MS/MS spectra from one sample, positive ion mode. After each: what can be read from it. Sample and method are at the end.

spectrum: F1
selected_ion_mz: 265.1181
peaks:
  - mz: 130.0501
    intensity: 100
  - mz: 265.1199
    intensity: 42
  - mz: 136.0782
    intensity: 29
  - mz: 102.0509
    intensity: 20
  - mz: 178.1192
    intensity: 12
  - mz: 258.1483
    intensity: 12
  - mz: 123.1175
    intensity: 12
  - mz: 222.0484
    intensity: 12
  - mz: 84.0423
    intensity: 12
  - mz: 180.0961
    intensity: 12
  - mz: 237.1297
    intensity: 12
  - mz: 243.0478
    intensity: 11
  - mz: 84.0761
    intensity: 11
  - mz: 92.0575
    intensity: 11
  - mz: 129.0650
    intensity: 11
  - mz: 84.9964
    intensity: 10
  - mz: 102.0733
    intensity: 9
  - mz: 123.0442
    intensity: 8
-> The ion is C13H17N2O4+. Elutes at 1.7 min.

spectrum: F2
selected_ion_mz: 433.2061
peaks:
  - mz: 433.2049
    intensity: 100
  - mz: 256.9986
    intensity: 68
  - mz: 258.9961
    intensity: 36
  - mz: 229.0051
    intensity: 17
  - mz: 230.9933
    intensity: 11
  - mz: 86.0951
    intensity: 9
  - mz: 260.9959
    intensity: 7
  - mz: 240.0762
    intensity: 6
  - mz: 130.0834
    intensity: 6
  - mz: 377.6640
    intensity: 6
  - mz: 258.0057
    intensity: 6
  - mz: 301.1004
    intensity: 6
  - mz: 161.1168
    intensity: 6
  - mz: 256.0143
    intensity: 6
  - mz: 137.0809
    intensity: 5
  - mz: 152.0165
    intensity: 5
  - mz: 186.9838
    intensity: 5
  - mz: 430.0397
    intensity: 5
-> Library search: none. No formula scored well. By mass alone: 161.1168 C8H17O3+. Elutes at 2.4 min.

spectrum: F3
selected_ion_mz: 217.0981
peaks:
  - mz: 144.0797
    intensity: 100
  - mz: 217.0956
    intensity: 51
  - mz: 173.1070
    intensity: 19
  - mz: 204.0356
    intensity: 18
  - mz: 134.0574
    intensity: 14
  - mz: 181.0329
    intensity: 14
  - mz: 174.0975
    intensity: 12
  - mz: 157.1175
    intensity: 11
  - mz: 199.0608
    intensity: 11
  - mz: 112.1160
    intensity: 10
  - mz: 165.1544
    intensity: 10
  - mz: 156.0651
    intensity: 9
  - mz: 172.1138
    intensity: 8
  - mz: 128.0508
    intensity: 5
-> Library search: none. No formula scored well. Precursor loses CO2 to 173.1070. By mass alone: 144.0797 C10H10N+. Elutes at 1.5 min.

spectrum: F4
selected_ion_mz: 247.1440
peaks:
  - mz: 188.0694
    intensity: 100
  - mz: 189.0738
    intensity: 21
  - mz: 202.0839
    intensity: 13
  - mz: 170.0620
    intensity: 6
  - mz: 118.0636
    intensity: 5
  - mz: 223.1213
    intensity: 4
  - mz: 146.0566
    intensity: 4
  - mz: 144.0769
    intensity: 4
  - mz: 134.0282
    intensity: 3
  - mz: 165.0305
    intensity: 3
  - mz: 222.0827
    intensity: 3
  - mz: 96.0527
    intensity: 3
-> The ion is C14H19N2O2+. A better scan would help confirm this. Elutes at 1.2 min.
Assigned peaks: 188.0694 C11H10NO2+; 118.0636 C8H8N+

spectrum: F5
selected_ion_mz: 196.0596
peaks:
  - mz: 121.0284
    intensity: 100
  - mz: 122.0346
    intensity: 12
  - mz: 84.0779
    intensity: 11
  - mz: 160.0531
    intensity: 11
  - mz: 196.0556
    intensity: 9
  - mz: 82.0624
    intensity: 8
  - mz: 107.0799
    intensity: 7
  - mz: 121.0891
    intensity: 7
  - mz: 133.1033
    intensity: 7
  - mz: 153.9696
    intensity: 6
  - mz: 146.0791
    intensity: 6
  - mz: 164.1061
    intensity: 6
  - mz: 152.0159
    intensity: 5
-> The ion is C9H10NO4+. A better scan would help confirm this. Elutes at 2.4 min.
Assigned peaks: 121.0284 C7H5O2+

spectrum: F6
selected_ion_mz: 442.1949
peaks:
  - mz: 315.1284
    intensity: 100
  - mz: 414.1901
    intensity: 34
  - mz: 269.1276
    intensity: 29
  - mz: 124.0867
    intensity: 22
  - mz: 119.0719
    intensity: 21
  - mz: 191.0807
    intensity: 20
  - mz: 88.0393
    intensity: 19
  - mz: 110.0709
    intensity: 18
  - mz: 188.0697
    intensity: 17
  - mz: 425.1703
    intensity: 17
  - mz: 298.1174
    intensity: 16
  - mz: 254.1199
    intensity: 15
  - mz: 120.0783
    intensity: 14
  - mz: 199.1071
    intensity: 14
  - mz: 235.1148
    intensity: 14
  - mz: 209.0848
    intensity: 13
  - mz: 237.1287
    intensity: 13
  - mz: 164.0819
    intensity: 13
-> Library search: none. No formula scored well. By mass alone: 110.0709 C5H8N3+, 88.0393 C3H6NO2+. Elutes at 2.3 min.

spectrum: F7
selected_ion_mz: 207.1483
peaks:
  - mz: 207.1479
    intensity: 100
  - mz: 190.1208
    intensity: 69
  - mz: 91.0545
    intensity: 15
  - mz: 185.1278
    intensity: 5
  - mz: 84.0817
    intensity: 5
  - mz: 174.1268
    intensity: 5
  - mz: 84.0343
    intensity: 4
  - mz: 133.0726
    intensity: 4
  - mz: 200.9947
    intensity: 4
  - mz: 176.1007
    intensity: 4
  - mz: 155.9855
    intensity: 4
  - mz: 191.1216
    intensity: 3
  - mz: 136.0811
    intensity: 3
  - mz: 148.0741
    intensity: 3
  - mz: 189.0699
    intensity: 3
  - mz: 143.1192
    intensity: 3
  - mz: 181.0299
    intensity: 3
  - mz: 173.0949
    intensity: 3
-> Ion C12H19N2O+, likely [M+H]+ of C12H18N2O; structure open. A better scan would help confirm this. Elutes at 1.0 min.
Assigned peaks: 207.1479 C12H19N2O+ precursor; 190.1208 C12H16NO+; 148.0741 C9H10NO+; 91.0545 C7H7+

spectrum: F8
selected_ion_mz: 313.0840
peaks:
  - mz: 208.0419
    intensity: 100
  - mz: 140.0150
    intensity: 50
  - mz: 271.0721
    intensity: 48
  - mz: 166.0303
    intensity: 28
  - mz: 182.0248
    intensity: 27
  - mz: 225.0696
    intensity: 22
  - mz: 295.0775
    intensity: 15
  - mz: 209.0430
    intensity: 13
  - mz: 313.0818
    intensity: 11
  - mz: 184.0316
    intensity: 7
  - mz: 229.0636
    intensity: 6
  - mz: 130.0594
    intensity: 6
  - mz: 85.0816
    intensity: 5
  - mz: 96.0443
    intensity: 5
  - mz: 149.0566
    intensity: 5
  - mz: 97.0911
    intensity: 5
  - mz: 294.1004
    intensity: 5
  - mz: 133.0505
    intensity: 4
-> [M+H]+ of C13H16N2O5S, probably Acetaminophen mercapturate, CC(=O)Nc1ccc(O)c(SCC(NC(C)=O)C(=O)O)c1. Elutes at 1.5 min.
Assigned peaks: 313.0818 C13H17N2O5S+ precursor; 271.0721 C11H15N2O4S+; 229.0636 C9H13N2O3S+; 208.0419 C10H10NO2S+; 166.0303 C8H8NOS+; 140.0150 C6H6NOS+; 96.0443 C5H6NO+
Candidates for C13H16N2O5S [M+H]+, with the chance of each: Acetaminophen mercapturate, CC(=O)Nc1ccc(O)c(SCC(NC(C)=O)C(=O)O)c1 0.71; none of these 0.29

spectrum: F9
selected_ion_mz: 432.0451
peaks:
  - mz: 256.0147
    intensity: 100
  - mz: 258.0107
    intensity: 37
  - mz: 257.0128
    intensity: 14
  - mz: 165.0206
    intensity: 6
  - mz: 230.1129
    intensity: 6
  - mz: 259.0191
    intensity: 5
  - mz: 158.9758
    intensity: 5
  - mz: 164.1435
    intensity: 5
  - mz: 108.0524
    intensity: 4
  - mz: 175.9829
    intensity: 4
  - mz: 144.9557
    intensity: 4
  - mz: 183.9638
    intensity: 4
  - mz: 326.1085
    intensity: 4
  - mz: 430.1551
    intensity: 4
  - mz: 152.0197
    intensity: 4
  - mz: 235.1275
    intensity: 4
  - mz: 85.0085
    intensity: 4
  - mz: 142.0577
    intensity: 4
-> Best ion formula, uncertain: C15H16Cl2N5O6+. Elutes at 1.6 min.
Assigned peaks: 326.1085 C12H16N5O6+; 183.9638 C3H3ClNO6+; 165.0206 C8H6ClN2+; 158.9758 C7H5Cl2+
Candidates, with the chance of each: Nc1nnc(-c2cccc(Cl)c2Cl)c(NC2OC(C(=O)O)C(O)C(O)C2O)n1 as [M+H]+ 0.07; Nc1nc(N)[n+](C2OC(C(=O)O)C(O)C(O)C2O)nc1-c1cccc(Cl)c1Cl as [M]+ 0.04; none of these 0.89

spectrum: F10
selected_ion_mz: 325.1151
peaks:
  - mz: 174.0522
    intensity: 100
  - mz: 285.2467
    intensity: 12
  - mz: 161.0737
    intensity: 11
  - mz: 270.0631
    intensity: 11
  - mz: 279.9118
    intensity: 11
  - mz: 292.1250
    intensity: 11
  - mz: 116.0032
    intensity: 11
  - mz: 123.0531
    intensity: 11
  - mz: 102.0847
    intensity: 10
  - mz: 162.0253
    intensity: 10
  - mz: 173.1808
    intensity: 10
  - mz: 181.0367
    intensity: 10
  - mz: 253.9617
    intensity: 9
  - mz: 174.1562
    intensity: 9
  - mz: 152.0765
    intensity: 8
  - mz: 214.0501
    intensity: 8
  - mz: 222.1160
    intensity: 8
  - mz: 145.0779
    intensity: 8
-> Best ion formula, uncertain: C16H18N2NaO4+. Elutes at 0.6 min.
Assigned peaks: 181.0367 C9H6N2NaO+; 174.0522 C8H9NNaO2+; 123.0531 C4H8N2NaO+

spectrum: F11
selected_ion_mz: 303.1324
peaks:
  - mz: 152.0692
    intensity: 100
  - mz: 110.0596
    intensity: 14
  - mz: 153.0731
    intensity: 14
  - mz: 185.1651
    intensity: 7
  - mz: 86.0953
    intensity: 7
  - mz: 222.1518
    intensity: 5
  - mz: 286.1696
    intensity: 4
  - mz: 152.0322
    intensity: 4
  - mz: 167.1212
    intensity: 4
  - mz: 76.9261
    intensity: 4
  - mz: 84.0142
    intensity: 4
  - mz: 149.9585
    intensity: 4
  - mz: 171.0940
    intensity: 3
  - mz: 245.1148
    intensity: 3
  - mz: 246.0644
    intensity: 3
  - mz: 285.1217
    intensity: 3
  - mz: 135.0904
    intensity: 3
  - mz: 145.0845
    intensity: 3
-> The ion at 152.0692 would be the monomer if this is a proton-bound dimer. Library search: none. Candidate ion formulas, none certain: C16H19N2O4+ (46% of fragment height). By mass alone: 110.0596 C6H8NO+, 86.0953 C5H12N+. Elutes at 0.7 min.

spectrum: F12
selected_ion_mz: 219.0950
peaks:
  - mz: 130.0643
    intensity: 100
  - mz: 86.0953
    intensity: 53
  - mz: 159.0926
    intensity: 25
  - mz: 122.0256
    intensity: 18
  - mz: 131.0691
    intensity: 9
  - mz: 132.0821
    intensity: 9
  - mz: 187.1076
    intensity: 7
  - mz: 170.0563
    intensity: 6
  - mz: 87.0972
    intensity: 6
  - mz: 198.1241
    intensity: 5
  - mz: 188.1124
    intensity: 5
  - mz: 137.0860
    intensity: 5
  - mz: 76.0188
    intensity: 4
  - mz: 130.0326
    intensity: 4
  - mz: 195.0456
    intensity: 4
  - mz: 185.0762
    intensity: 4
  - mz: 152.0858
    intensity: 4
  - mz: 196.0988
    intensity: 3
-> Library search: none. Candidate ion formulas, none certain: C12H15N2S+ (28% of fragment height). By mass alone: 130.0643 C9H8N+, 86.0953 C5H12N+. Elutes at 2.3 min.

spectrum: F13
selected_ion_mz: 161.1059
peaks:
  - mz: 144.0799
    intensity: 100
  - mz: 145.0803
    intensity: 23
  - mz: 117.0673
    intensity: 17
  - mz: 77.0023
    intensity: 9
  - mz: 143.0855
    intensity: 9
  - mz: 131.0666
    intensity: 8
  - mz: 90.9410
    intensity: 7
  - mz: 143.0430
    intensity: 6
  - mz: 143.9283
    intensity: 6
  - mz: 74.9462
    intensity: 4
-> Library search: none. No formula scored well. Precursor loses NH3 to 144.0799. By mass alone: 144.0799 C10H10N+. Elutes at 1.2 min.

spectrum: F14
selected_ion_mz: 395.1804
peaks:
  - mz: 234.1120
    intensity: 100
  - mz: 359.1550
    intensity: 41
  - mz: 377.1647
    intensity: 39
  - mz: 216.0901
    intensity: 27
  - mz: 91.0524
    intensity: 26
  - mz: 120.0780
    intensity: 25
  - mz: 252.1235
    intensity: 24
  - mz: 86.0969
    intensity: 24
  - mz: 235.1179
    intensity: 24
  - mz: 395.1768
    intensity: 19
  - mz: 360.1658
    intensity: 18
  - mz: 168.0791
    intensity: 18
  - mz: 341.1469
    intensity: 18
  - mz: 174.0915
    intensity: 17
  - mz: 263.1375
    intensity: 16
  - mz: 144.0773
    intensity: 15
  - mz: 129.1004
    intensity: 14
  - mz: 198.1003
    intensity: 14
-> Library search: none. No formula scored well. Precursor loses 3 H2O to 341.1469, C5H8O4 to 263.1375. Elutes at 2.4 min.

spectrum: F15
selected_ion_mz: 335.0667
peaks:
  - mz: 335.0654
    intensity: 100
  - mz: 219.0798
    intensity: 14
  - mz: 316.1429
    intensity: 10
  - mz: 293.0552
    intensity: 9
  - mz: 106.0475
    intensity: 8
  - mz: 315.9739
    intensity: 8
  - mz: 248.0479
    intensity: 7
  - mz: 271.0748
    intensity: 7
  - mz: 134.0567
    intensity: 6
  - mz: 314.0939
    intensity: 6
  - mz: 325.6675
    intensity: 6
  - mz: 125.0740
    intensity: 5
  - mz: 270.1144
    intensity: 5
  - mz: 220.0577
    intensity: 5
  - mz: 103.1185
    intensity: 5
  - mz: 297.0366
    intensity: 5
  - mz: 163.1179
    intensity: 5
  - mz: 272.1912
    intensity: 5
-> Best ion formula, uncertain: C13H16N2NaO5S+. This ion alone may not settle the call. Elutes at 1.6 min.

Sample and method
Organism: Homo sapiens
MS platform: maXis
Sample metadata: method: reverse phase C18, ESI positive, maXis II; extract: methanol-water (1:1); clinical group: liver cirrhosis; material: feces
Dataset: twin study
Keywords: fecal, NAFLD, twins
